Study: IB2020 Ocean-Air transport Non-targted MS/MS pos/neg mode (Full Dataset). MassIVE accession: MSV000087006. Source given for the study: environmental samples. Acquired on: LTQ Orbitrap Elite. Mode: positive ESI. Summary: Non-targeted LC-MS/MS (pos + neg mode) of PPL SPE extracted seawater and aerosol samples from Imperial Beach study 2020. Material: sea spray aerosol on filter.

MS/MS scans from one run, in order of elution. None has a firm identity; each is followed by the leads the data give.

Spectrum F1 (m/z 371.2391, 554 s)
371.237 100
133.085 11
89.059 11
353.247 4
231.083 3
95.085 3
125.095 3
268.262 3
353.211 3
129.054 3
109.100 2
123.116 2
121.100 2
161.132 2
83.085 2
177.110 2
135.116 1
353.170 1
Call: Fragments with one fitting formula: 161.132 C12H17+, 135.116 C10H15+, 133.085 C6H13O3+, 129.054 C6H9O3+, 123.116 C9H15+, 121.100 C9H13+, 95.085 C7H11+, 89.059 C4H9O2+, 83.085 C6H11+. Possible markers: 133.085 (polyethylene glycol unit), 89.059 (polyethylene glycol unit). No confident formula. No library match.

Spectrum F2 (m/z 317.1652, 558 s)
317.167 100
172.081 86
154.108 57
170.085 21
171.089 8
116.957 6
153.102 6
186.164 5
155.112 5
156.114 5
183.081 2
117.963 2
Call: Fragments with one fitting formula: 153.102 C8H13N2O+. No confident formula. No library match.

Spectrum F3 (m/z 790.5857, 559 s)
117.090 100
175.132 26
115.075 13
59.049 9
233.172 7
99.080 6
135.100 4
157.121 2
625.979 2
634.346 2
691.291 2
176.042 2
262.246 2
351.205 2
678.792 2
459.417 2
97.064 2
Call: Likely CC(O)COC(C)COC(C)COC(C)COC(C)COC(C)COC(C)COC(C)COC(C)COC(C)COC(C)COC(C)COC(C)CO (C39H80O14, [M+NH4]+). (p = 0.74).
Fragment ions: 59.049: C3H7O+ | 99.080: C6H11O+ | 115.075: C6H11O2+ | 117.090: C6H13O2+ | 175.132: C9H19O3+
Possible structures for C39H80O14 [M+NH4]+ (probability): CC(O)COC(C)COC(C)COC(C)COC(C)COC(C)COC(C)COC(C)COC(C)COC(C)COC(C)COC(C)COC(C)CO 74% | other 26%

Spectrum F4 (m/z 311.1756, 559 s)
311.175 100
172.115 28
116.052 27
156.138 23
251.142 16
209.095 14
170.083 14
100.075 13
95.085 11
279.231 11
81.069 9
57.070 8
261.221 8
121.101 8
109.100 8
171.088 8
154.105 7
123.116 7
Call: Fragments with one fitting formula: 156.138 C9H18NO+, 123.116 C9H15+, 121.101 C9H13+, 109.100 C8H13+, 100.075 C5H10NO+, 95.085 C7H11+, 81.069 C6H9+. No confident formula. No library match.

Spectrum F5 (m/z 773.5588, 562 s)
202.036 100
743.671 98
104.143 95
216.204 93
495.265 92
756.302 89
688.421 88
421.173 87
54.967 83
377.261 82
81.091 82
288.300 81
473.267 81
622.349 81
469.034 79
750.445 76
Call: Tentative composition C39H81O14+. A better scan would help confirm this.

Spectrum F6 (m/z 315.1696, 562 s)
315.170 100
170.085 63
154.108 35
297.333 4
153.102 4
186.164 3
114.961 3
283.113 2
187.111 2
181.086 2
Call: Fragments with one fitting formula: 154.108 C6H12N5+, 153.102 C8H13N2O+. No confident formula. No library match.

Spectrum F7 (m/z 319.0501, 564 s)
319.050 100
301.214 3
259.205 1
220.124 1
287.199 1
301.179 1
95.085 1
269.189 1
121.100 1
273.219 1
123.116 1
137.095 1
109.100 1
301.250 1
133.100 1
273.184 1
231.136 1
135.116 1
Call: Fragments with one fitting formula: 109.100 C8H13+, 95.085 C7H11+. No confident formula. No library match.

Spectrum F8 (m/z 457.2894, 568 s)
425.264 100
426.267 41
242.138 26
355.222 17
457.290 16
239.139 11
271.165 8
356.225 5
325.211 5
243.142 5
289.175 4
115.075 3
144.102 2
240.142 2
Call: Tentative composition C23H41N2O7+. (p = 0.64).
Fragment ions: 239.139: C12H19N2O3+ | 242.138: C12H20NO4+ | 271.165: C13H23N2O4+ | 325.211: C17H29N2O4+ | 355.222: C18H31N2O5+ | 425.264: C22H37N2O6+ loss of CH4O | 457.290: C23H41N2O7+ precursor

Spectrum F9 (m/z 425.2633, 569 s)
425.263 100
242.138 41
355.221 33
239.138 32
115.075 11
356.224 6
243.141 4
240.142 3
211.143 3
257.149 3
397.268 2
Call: Tentative composition C22H37N2O6+. (p = 0.62).
Fragment ions: 115.075: C6H11O2+ | 211.143: C11H19N2O2+ | 239.138: C12H19N2O3+ | 242.138: C12H20NO4+ | 257.149: C12H21N2O4+ | 355.221: C18H31N2O5+ loss of C4H6O | 397.268: C21H37N2O5+ loss of CO | 425.263: C22H37N2O6+ precursor

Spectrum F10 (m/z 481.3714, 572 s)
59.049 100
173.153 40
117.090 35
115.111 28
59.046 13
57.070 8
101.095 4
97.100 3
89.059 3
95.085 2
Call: Tentative composition C25H53O8+. (p = 0.82).
Fragment ions: 57.070: C4H9+ | 59.049: C3H7O+ | 101.095: C6H13O+ | 115.111: C7H15O+ | 117.090: C6H13O2+ | 173.153: C10H21O2+

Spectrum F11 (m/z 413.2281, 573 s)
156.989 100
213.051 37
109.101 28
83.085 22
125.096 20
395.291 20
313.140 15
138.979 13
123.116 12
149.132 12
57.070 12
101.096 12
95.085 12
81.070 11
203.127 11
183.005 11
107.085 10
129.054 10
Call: Likely formula C18H37O8P ([M+H]+, ion C18H38O8P+). A better scan would help confirm this. (p = 0.86).
Fragment ions: 57.070: C4H9+ | 81.070: C6H9+ | 83.085: C6H11+ | 95.085: C7H11+ | 101.096: C6H13O+ | 107.085: C8H11+ | 109.101: C8H13+ | 123.116: C9H15+ | 125.096: C8H13O+ | 129.054: C6H9O3+ | 138.979: C2H4O5P+ | 149.132: C11H17+ | 156.989: C2H6O6P+ | 183.005: C4H8O6P+ | 203.127: C10H19O4+ | 213.051: C6H14O6P+ | 313.140: C12H26O7P+
Possible structures for C18H37O8P [M+H]+ (probability): CCCCOCCOP(=O)(OCCOCCCC)OCC(=O)OCCCC (in silico) 14% | other 86%

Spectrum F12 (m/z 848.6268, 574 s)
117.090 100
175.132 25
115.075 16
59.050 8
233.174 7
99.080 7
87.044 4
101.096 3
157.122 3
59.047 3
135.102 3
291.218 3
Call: Likely CC(O)COC(C)COC(C)COC(C)COC(C)COC(C)COC(C)COC(C)COC(C)COC(C)COC(C)COC(C)COC(C)COC(C)CO (C42H86O15, [M+NH4]+). (p = 0.77).
Fragment ions: 59.050: C3H7O+ | 99.080: C6H11O+ | 115.075: C6H11O2+ | 117.090: C6H13O2+ | 175.132: C9H19O3+ | 233.174: C12H25O4+
Possible structures for C42H86O15 [M+NH4]+ (probability): CC(O)COC(C)COC(C)COC(C)COC(C)COC(C)COC(C)COC(C)COC(C)COC(C)COC(C)COC(C)COC(C)COC(C)CO 77% | other 23%

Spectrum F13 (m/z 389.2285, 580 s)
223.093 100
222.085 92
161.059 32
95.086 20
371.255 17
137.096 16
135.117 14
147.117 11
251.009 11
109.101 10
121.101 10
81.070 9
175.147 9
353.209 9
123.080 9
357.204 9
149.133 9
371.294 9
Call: Fragments with one fitting formula: 147.117 C11H15+, 123.080 C8H11O+, 121.101 C9H13+, 109.101 C8H13+, 81.070 C6H9+. No confident formula. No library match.

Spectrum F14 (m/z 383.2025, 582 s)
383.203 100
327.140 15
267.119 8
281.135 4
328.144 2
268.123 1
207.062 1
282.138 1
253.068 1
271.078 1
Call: Likely Tributyl citrate, CCCCOC(=O)CC(O)(CC(=O)OCCCC)C(=O)OCCCC (C18H32O7, [M+Na]+). (p = 0.86).
Fragment ions: 207.062: C9H12NaO4+ | 267.119: C12H20NaO5+ | 281.135: C13H22NaO5+ | 327.140: C14H24NaO7+ loss of C4H8 | 383.203: C18H32NaO7+ precursor
Possible structures for C18H32O7 [M+Na]+ (probability): Tributyl citrate, CCCCOC(=O)CC(O)(CC(=O)OCCCC)C(=O)OCCCC 86% | tris(2-methylpropyl) 2-hydroxypropane-1,2,3-tricarboxylate, CC(C)COC(=O)CC(O)(CC(=O)OCC(C)C)C(=O)OCC(C)C 6% | other 8%

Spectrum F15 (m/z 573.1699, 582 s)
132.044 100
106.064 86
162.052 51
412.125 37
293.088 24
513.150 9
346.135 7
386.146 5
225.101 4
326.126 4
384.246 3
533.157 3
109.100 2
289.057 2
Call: Tentatively O=C(Nc1ccc(Cc2ccc(NC(=O)Nc3ccccc3C(F)(F)F)cc2)cc1)Nc1ccccc1C(F)(F)F (C29H22F6N4O2, [M+H]+). (p = 0.56).
Fragment ions: 106.064: C7H8N+ | 132.044: C8H6NO+ | 162.052: C7H7F3N+ | 293.088: C15H12F3N2O+ | 326.126: C16H16F4N3+ | 412.125: C22H17F3N3O2+
Possible structures for C29H22F6N4O2 [M+H]+ (probability): O=C(Nc1ccc(Cc2ccc(NC(=O)Nc3ccccc3C(F)(F)F)cc2)cc1)Nc1ccccc1C(F)(F)F 56% | O=C(Nc1ccc(Cc2ccc(NC(=O)Nc3cccc(C(F)(F)F)c3)cc2)cc1)Nc1cccc(C(F)(F)F)c1 11% | other 33%

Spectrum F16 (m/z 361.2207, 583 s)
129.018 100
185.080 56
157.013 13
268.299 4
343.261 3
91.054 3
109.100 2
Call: [M+H]+ of C18H32O7; probably Tributyl citrate, CCCCOC(=O)CC(O)(CC(=O)OCCCC)C(=O)OCCCC or a near isomer. (p = 0.83).
Fragment ions: 129.018: C5H5O4+ | 157.013: C6H5O5+ | 185.080: C9H13O4+
Possible structures for C18H32O7 [M+H]+ (probability): Tributyl citrate, CCCCOC(=O)CC(O)(CC(=O)OCCCC)C(=O)OCCCC 45% | tris(2-methylpropyl) 2-hydroxypropane-1,2,3-tricarboxylate, CC(C)COC(=O)CC(O)(CC(=O)OCC(C)C)C(=O)OCC(C)C 11% | 5-hexoxy-3-hexoxycarbonyl-3-hydroxy-5-oxopentanoic acid, CCCCCCOC(=O)CC(O)(CC(=O)O)C(=O)OCCCCCC 7% | CCCCCCOC(=O)CC(O)(CC(=O)OCCCCCC)C(=O)O 6% | tributyl 1-hydroxypropane-1,2,3-tricarboxylate, CCCCOC(=O)CC(C(=O)OCCCC)C(O)C(=O)OCCCC 5% | other 26%

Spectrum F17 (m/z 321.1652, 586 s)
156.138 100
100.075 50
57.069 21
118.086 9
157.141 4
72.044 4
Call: Fragments with one fitting formula: 156.138 C9H18NO+, 118.086 C5H12NO2+, 100.075 C5H10NO+, 57.069 C4H9+. Tentative formulas, best first: C13H25N2O7+ (89% of fragment height); C14H29N2O2S2+ (89% of fragment height). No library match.

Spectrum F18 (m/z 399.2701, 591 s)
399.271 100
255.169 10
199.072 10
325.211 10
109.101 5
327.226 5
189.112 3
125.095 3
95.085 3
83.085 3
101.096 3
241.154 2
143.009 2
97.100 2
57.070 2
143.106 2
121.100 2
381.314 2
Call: Fragments with one fitting formula: 143.106 C8H15O2+, 125.095 C8H13O+, 109.101 C8H13+, 101.096 C6H13O+, 95.085 C7H11+, 83.085 C6H11+. No confident formula. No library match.

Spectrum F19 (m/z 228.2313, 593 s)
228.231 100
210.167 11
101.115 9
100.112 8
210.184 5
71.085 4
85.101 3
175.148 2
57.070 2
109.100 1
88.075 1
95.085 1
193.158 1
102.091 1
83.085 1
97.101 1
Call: Tentative composition C14H30NO+.

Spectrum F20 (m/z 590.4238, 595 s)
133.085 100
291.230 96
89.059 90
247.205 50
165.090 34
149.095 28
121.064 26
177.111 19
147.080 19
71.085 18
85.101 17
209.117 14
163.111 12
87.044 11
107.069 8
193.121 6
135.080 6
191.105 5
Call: [M+NH4]+ of C31H56O9; a weak lead is CCCCCCCCCc1ccc(OCCOCCOCCOCCOCCOCCOCCOCCO)cc1 or something close to it. (p = 0.52).
Fragment ions: 71.085: C5H11+ | 85.101: C6H13+ | 87.044: C4H7O2+ | 107.069: C4H11O3+ | 121.064: C8H9O+ | 135.080: C9H11O+ | 147.080: C10H11O+ | 149.095: C10H13O+ | 163.111: C11H15O+ | 165.090: C10H13O2+ | 191.105: C12H15O2+ | 193.121: C12H17O2+ | 209.117: C12H17O3+ | 247.205: C17H27O+ | 291.230: C19H31O2+
Possible structures for C31H56O9 [M+NH4]+ (probability): CCCCCCCCCc1ccc(OCCOCCOCCOCCOCCOCCOCCOCCO)cc1 30% | CCCCCCC(C)(C)c1ccc(OCCOCCOCCOCCOCCOCCOCCOCCO)cc1 20% | other 50%

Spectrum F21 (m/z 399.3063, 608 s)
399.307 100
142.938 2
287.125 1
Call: The ion is C21H44NaO5+. This ion alone may not settle the call.

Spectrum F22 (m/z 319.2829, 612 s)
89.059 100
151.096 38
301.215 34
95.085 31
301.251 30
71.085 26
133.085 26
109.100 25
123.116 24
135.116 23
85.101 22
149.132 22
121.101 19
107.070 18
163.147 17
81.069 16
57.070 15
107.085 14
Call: [M+H]+ of C18H38O4; a weak lead is Triethylene Glycol Monododecyl Ether, CCCCCCCCCCCCOCCOCCOCCO or something close to it. (p = 0.58).
Fragment ions: 57.070: C4H9+ | 71.085: C5H11+ | 81.069: C6H9+ | 85.101: C6H13+ | 95.085: C7H11+ | 107.070: C4H11O3+ | 107.085: C8H11+ | 109.100: C8H13+ | 121.101: C9H13+ | 123.116: C9H15+ | 135.116: C10H15+ | 149.132: C11H17+ | 151.096: C6H15O4+ | 163.147: C12H19+
Possible structures for C18H38O4 [M+H]+ (probability): Triethylene Glycol Monododecyl Ether, CCCCCCCCCCCCOCCOCCOCCO 14% | 2-[2-[2-(5-methylundecoxy)ethoxy]ethoxy]ethanol, CCCCCCC(C)CCCCOCCOCCOCCO 6% | other 80%

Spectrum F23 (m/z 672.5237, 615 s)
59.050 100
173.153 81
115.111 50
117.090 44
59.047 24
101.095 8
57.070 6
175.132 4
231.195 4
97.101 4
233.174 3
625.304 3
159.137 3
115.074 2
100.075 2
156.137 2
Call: Likely formula C34H70O11 ([M+NH4]+, ion C34H74NO11+). (p = 0.83).
Fragment ions: 57.070: C4H9+ | 59.050: C3H7O+ | 101.095: C6H13O+ | 115.111: C7H15O+ | 117.090: C6H13O2+ | 173.153: C10H21O2+ | 175.132: C9H19O3+
Possible structures for C34H70O11 [M+NH4]+ (probability): CCCCOC(C)COC(C)COC(C)COC(C)COC(C)COC(C)COC(C)COC(C)COC(C)COC(C)CO 23% | CCCCOCC(C)OCC(C)OCC(C)OCC(C)OCC(C)OCC(C)OCC(C)OCC(C)OCC(C)OCC(C)O (in silico) 15% | other 62%

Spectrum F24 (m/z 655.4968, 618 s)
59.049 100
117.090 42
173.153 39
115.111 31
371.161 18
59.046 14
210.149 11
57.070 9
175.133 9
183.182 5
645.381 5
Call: Likely formula C34H70O11 ([M+H]+, ion C34H71O11+). (p = 0.77).
Fragment ions: 57.070: C4H9+ | 59.049: C3H7O+ | 115.111: C7H15O+ | 117.090: C6H13O2+ | 173.153: C10H21O2+ | 175.133: C9H19O3+
Possible structures for C34H70O11 [M+H]+ (probability): CCCCOC(C)COC(C)COC(C)COC(C)COC(C)COC(C)COC(C)COC(C)COC(C)COC(C)CO 25% | CCCCOCC(C)OCC(C)OCC(C)OCC(C)OCC(C)OCC(C)OCC(C)OCC(C)OCC(C)OCC(C)O (in silico) 13% | other 62%

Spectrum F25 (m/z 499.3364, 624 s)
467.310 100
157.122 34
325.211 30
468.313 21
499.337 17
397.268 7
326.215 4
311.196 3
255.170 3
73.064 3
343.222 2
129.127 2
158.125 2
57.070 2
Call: Precursor loses CH4O to 467.310. Fragments with one fitting formula: 157.122 C9H17O2+. Tentative formulas, best first: C26H47N2O7+ (76% of fragment height). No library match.
